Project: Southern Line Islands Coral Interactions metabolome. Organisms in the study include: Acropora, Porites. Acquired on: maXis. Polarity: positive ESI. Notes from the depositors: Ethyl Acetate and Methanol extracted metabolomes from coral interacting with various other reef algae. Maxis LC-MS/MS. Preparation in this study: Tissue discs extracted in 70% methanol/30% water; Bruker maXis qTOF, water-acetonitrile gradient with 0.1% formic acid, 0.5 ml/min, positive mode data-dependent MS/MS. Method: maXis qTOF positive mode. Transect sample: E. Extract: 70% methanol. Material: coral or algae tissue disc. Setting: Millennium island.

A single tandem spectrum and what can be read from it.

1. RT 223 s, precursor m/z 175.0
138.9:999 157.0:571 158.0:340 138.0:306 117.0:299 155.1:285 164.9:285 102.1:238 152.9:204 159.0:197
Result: Reads as inorganic or metal-containing ion. This scan alone may not settle the call. (p = 0.77)
